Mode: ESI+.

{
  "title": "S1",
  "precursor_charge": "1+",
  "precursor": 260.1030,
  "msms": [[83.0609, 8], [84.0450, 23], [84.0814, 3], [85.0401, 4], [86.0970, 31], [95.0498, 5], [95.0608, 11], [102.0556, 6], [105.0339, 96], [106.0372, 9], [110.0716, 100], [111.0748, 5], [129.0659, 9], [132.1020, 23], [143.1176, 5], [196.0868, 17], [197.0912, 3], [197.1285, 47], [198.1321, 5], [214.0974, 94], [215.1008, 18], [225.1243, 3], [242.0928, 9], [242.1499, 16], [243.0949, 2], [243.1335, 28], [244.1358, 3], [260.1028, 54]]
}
[M+H]+ of C13H13N3O3, probably 2-benzamido-3-(1H-imidazol-5-yl)propanoic acid, O=C(NC(Cc1cnc[nH]1)C(=O)O)c1ccccc1. Likely class: Carboxylic acids and derivatives. It comes off at 39 s.
Peak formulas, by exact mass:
- 83.0609 = C4H7N2+ (piece *Cc1cnc[nH]1)
- 84.0450 = C4H6NO+ (loss of C9H8N2O2)
- 95.0498 = C6H7O+ (loss of C7H7N3O2)
- 95.0608 = C5H7N2+ (loss of C8H7NO3)
- 102.0556 = C4H8NO2+ (loss of C9H6N2O)
- 105.0339 = C7H5O+ benzoyl
- 110.0716 = C5H8N3+ histidine immonium
- 129.0659 = C5H9N2O2+ (loss of C8H5NO)
- 196.0868 = C12H10N3+ (loss of CH2O2 + H2O)
- 214.0974 = C12H12N3O+ (loss of CH2O2)
- 242.0928 = C13H12N3O2+ (loss of H2O)
- 260.1028 = C13H14N3O3+ (precursor)
Chance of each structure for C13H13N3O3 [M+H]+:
- 2-benzamido-3-(1H-imidazol-5-yl)propanoic acid, O=C(NC(Cc1cnc[nH]1)C(=O)O)c1ccccc1 71%
- other 29%

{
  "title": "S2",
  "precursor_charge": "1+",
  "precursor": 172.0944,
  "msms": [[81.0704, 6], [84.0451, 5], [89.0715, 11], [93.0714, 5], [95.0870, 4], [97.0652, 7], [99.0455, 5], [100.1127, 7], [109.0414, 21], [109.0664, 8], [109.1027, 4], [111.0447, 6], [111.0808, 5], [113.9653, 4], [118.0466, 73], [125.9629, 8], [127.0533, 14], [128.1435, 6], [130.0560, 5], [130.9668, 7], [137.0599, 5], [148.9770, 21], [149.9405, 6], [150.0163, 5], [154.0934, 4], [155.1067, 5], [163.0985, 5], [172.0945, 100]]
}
Low-mass fragments fit 100.1127 C6H14N+. Formula: undetermined. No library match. It comes off at 59 s.

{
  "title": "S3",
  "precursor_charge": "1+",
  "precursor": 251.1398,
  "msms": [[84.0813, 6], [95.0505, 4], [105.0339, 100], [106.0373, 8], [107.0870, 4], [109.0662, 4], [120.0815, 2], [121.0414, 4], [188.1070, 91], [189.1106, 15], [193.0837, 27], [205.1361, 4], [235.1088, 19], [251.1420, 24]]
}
[M+H]+ of C13H18N2O3, probably 2-amino-6-(phenylformamido)hexanoic acid, NC(CCCCNC(=O)c1ccccc1)C(=O)O. Likely class: Carboxylic acids and derivatives. It comes off at 72 s.
Peak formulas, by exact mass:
- 84.0813 = C5H10N+ (loss of C8H9NO3)
- 105.0339 = C7H5O+ benzoyl
- 188.1070 = C12H14NO+ (loss of CH5NO2)
- 235.1088 = C12H15N2O3+ (loss of CH4)
- 251.1420 = C13H19N2O3+ (precursor)
Chance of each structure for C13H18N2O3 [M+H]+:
- 2-amino-6-(phenylformamido)hexanoic acid, NC(CCCCNC(=O)c1ccccc1)C(=O)O 72%
- other 28%

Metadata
Listed for the study as a whole: Homo sapiens, environmental samples
Mass spectrometer: Orbitrap (Q-Exactive)
Preparation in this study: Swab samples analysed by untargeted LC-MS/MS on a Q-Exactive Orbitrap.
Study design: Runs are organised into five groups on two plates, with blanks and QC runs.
Material: swab
MassIVE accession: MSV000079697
